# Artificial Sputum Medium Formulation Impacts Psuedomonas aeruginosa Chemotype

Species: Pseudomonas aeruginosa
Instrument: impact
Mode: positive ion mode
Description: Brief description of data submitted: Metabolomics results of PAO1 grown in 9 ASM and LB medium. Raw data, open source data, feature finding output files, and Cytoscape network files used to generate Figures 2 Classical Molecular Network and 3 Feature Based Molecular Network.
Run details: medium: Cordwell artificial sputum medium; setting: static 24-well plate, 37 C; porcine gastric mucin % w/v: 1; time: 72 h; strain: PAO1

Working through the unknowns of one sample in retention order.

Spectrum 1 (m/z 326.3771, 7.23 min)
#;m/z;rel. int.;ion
1;184.2053;2;C12H26N+ (C10H22 lost)
2;186.2207;20;C12H28N+ (C10H20 lost)
3;187.2241;2;
4;326.3772;100;C22H48N+ (precursor)
-> Likely Didecyl-dimethylammonium, CCCCCCCCCC[N+](C)(C)CCCCCCCCCC or a close isomer (C22H48N, [M]+). Confidence 0.81.
Candidates for C22H48N [M]+, with the chance of each: Didecyl-dimethylammonium, CCCCCCCCCC[N+](C)(C)CCCCCCCCCC 0.81 | not listed 0.19

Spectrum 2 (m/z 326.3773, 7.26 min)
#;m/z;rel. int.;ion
1;184.2053;2;C12H26N+ (C10H22 lost)
2;186.2207;23;C12H28N+ (C10H20 lost)
3;187.2238;3;
4;326.3770;100;C22H48N+ (precursor)
-> Likely Didecyl-dimethylammonium, CCCCCCCCCC[N+](C)(C)CCCCCCCCCC or a close isomer (C22H48N, [M]+). Likely class: Organonitrogen compounds. Confidence 0.81.
Candidates for C22H48N [M]+, with the chance of each: Didecyl-dimethylammonium, CCCCCCCCCC[N+](C)(C)CCCCCCCCCC 0.81 | not listed 0.19

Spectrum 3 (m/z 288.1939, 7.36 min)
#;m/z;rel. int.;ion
1;84.0801;2;C5H10N+
2;119.0877;2;
3;127.0666;1;
4;128.0483;2;C9H6N+ (C9H20O2 lost)
5;130.0460;2;
6;130.0616;2;
7;144.1009;2;C7H14NO2+ (C11H12 lost)
8;146.0561;1;
9;146.0692;2;
10;147.0603;2;
11;148.0722;2;
12;148.1527;1;
13;156.9760;1;
14;157.0076;2;
15;159.0703;2;
16;160.0681;2;
17;174.0544;2;C10H8NO2+ (C8H18 lost)
18;175.0611;24;C10H9NO2+•
19;176.0645;3;
20;177.0729;2;
21;188.0720;5;
22;189.1026;2;
23;270.1936;2;
24;286.1848;2;
25;288.1958;100;C18H26NO2+ (precursor)
-> Best ion formula, uncertain: C18H26NO2+. Likely class: Quinolines and derivatives. Confidence 0.84.

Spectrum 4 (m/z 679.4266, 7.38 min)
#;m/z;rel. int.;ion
1;85.0292;14;
2;111.0444;9;C6H7O2+
3;127.0382;9;C6H7O3+
4;129.0541;37;C6H9O3+
5;135.1174;17;
6;147.0654;58;C6H11O4+
7;153.0549;27;C8H9O3+
8;153.1263;92;C10H17O+
9;154.1308;10;
10;163.1474;38;C12H19+
11;171.0645;25;C8H11O4+
12;171.1366;82;C10H19O2+
13;172.1417;9;
14;181.1581;62;C12H21O+
15;182.1633;12;
16;183.0644;11;C9H11O4+
17;199.1687;73;C12H23O2+
18;200.1710;16;
19;201.0767;17;
20;213.0756;12;C10H13O5+
21;217.1781;11;C12H25O3+
22;239.0915;72;C12H15O5+
23;240.0952;12;
24;257.1015;28;C12H17O6+
25;275.1123;42;C12H19O7+
26;293.1223;100;C12H21O8+
27;294.1277;10;
28;387.3096;15;C22H43O5+
-> Tentatively CCCCCCCCCC(CC(=O)OC(CCCCCCC)CC(=O)O)OC1OC(C)C(O)C(O)C1OC1OC(C)C(O)C(O)C1O or a related isomer (C34H62O13, [M+H]+). Confidence 0.52.
Candidates for C34H62O13 [M+H]+, with the chance of each: CCCCCCCCCC(CC(=O)OC(CCCCCCC)CC(=O)O)OC1OC(C)C(O)C(O)C1OC1OC(C)C(O)C(O)C1O 0.18 | CCCCCCCCCC(CC(=O)O)OC(=O)CC(CCCCCCC)OC1OC(C)C(O)C(O)C1OC1OC(C)C(O)C(O)C1O 0.14 | not listed 0.68

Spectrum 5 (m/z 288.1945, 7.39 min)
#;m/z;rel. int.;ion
1;119.9983;1;
2;121.1011;1;C9H13+ (C9H13NO2 lost)
3;122.0524;2;
4;139.1106;1;C9H15O+ (C9H11NO lost)
5;146.0597;1;C9H8NO+ (C9H18O lost)
6;147.0692;4;
7;152.0720;1;
8;158.0587;3;C10H8NO+ (C8H18O lost)
9;162.0561;2;
10;163.9662;1;
11;175.0158;1;
12;175.0621;30;C10H9NO2+•
13;176.0649;9;
14;187.0343;2;
15;188.0714;4;
16;197.0827;2;
17;200.0709;1;
18;200.1077;2;
19;270.1831;1;C18H24NO+ (H2O lost)
20;281.0769;1;
21;286.1781;2;
22;288.1946;100;C18H26NO2+ (precursor)
-> Composition C18H26NO2+; not identified further. This scan alone may not settle the call. Confidence 0.98.

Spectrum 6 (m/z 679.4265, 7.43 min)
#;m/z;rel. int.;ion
1;83.0498;11;C5H7O+
2;85.0287;21;C4H5O2+
3;111.0435;20;C6H7O2+
4;113.0617;10;
5;129.0544;71;C6H9O3+
6;135.1167;27;C10H15+
7;147.0646;77;C6H11O4+
8;153.0540;30;C8H9O3+
9;153.1272;85;C10H17O+
10;159.0623;8;
11;163.1463;22;
12;171.0654;17;C8H11O4+
13;171.1374;96;C10H19O2+
14;172.1400;15;
15;181.1574;63;C12H21O+
16;182.1630;10;
17;189.1494;10;
18;199.1682;82;C12H23O2+
19;200.1729;10;
20;201.0753;28;C9H13O5+
21;239.0906;86;C12H15O5+
22;240.0937;8;
23;257.1018;33;C12H17O6+
24;275.1104;48;C12H19O7+
25;276.1158;10;
26;293.1227;100;C12H21O8+
27;294.1258;13;
28;387.3095;9;C22H43O5+
-> Tentatively CCCCCCCCCC(CC(=O)OC(CCCCCCC)CC(=O)O)OC1OC(C)C(O)C(O)C1OC1OC(C)C(O)C(O)C1O or a related isomer (C34H62O13, [M+H]+). Confidence 0.52.
Candidates for C34H62O13 [M+H]+, with the chance of each: CCCCCCCCCC(CC(=O)OC(CCCCCCC)CC(=O)O)OC1OC(C)C(O)C(O)C1OC1OC(C)C(O)C(O)C1O 0.18 | CCCCCCCCCC(CC(=O)O)OC(=O)CC(CCCCCCC)OC1OC(C)C(O)C(O)C1OC1OC(C)C(O)C(O)C1O 0.14 | not listed 0.68

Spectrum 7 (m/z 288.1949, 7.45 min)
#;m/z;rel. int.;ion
1;123.0789;2;
2;146.0603;5;C9H8NO+ (C9H18O lost)
3;147.0703;3;
4;157.0492;2;
5;159.0683;6;
6;162.0684;2;
7;172.0773;4;
8;175.0196;2;
9;175.0615;43;C10H9NO2+•
10;176.0677;2;
11;179.1066;2;C11H15O2+ (C7H11N lost)
12;184.0878;2;
13;186.0554;5;
14;186.0900;3;C12H12NO+ (C6H14O lost)
15;187.0594;3;
16;188.0722;6;
17;189.0772;3;
18;202.0844;3;
19;203.0865;2;
20;230.1937;2;
21;268.0934;2;
22;286.1011;2;
23;286.1830;2;
24;288.1948;100;C18H26NO2+ (precursor)
-> Composition C18H26NO2+; not identified further. This scan alone may not settle the call. Confidence 0.96.

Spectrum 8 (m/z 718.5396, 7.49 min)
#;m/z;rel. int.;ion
1;81.0726;6;
2;95.0860;5;C7H11+
3;109.1019;3;
4;121.1029;4;
5;135.1167;4;
6;184.0733;13;C5H15NO4P+
7;239.2361;8;C16H31O+
8;265.2531;5;
9;282.2792;5;C18H36NO+
10;308.2929;5;C20H38NO+
11;575.5066;17;
12;576.5058;8;
13;577.5185;100;C37H69O4+ (C2H8NO4P lost)
14;578.5212;26;
15;579.5283;6;
-> Composition C39H77NO8P+; not identified further. This scan alone may not settle the call. Confidence 0.95.

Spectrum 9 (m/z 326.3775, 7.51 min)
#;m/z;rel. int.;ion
1;77.0420;2;
2;99.0786;1;
3;104.9823;1;
4;109.1016;1;
5;110.9579;1;
6;118.9982;2;
7;121.0129;3;
8;144.0639;3;
9;146.0733;1;
10;156.0680;1;
11;159.0690;2;
12;172.0752;1;
13;175.0126;2;
14;178.9488;1;
15;184.2002;1;
16;186.2210;22;C12H28N+ (C10H20 lost)
17;187.2226;4;
18;191.0413;1;
19;197.0809;1;
20;199.0947;1;
21;223.9759;2;
22;230.9970;1;
23;238.1116;2;
24;255.1617;1;
25;286.9962;1;
26;310.3095;2;
27;311.2130;1;
28;326.3768;100;C22H48N+ (precursor)
-> Tentatively Didecyl-dimethylammonium, CCCCCCCCCC[N+](C)(C)CCCCCCCCCC or a related isomer (C22H48N, [M]+). Likely class: Organonitrogen compounds. Confidence 0.56.
Candidates for C22H48N [M]+, with the chance of each: Didecyl-dimethylammonium, CCCCCCCCCC[N+](C)(C)CCCCCCCCCC 0.56 | not listed 0.44

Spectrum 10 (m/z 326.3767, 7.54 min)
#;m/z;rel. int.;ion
1;81.0760;2;
2;95.0494;2;
3;107.0852;2;
4;108.0434;2;
5;119.0863;2;
6;121.0134;15;
7;137.0074;2;
8;138.0558;2;
9;147.1198;2;
10;155.1412;3;
11;156.0287;2;
12;167.1254;2;
13;176.0646;2;
14;184.2054;2;C12H26N+ (C10H22 lost)
15;186.0968;2;
16;186.2214;23;C12H28N+ (C10H20 lost)
17;187.2253;3;
18;197.1273;2;
19;202.0557;2;
20;223.9805;2;
21;224.1195;2;
22;240.0059;2;
23;263.0859;2;
24;265.9973;2;
25;282.3161;2;
26;308.2147;2;
27;310.3106;2;
28;326.3769;100;C22H48N+ (precursor)
-> Tentatively Didecyl-dimethylammonium, CCCCCCCCCC[N+](C)(C)CCCCCCCCCC or a related isomer (C22H48N, [M]+). Likely class: Organonitrogen compounds. Confidence 0.56.
Candidates for C22H48N [M]+, with the chance of each: Didecyl-dimethylammonium, CCCCCCCCCC[N+](C)(C)CCCCCCCCCC 0.56 | not listed 0.44

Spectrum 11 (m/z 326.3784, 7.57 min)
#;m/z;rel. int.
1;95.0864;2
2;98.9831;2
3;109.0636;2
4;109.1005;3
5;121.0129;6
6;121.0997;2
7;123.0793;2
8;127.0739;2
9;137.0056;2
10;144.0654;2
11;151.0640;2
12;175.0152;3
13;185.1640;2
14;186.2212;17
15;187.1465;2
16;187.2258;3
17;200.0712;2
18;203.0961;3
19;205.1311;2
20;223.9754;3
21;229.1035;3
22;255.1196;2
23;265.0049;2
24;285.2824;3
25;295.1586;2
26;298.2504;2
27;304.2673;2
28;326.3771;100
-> Composition C22H48N+; not identified further. This scan alone may not settle the call.

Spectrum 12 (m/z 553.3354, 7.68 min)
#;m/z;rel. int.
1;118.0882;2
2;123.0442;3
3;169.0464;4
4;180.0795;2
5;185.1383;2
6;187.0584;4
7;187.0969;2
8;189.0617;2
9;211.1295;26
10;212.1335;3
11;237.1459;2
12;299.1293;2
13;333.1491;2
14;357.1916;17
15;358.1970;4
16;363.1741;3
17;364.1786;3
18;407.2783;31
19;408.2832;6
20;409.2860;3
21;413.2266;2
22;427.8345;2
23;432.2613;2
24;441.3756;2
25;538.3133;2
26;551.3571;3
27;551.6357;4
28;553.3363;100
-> Mass differences fit C6H10O4 to 407.2783. By mass alone: 123.0442 C7H7O2+.

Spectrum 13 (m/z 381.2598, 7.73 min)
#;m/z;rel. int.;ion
1;87.0447;3;C4H7O2+
2;117.0555;4;
3;123.0808;4;C8H11O+
4;136.0671;7;
5;137.1324;3;C10H17+
6;153.1260;4;C10H17O+
7;167.0682;4;C7H12NaO3+
8;175.0613;3;
9;181.0797;4;
10;207.1015;4;
11;211.1288;19;C10H20NaO3+ (C10H18O2 lost)
12;212.1351;6;
13;231.1353;3;
14;285.1400;3;
15;307.0988;4;
16;347.2165;4;
17;381.2595;100;C20H38NaO5+ (precursor)
-> Best ion formula, uncertain: C20H38NaO5+. This scan alone may not settle the call. Confidence 0.77.

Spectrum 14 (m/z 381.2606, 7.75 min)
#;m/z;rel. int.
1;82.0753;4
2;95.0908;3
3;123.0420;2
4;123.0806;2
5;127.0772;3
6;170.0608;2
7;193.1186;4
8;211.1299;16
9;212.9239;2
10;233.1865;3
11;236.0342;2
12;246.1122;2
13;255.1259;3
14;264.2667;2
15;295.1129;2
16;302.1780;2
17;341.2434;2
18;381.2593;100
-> Best ion formula, uncertain: C20H38NaO5+. This scan alone may not settle the call.

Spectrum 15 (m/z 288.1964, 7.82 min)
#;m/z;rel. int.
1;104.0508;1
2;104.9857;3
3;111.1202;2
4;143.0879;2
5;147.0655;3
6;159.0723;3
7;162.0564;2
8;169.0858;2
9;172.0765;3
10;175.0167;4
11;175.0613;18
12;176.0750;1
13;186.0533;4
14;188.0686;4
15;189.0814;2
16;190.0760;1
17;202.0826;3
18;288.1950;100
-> Composition C18H26NO2+; not identified further. This scan alone may not settle the call.
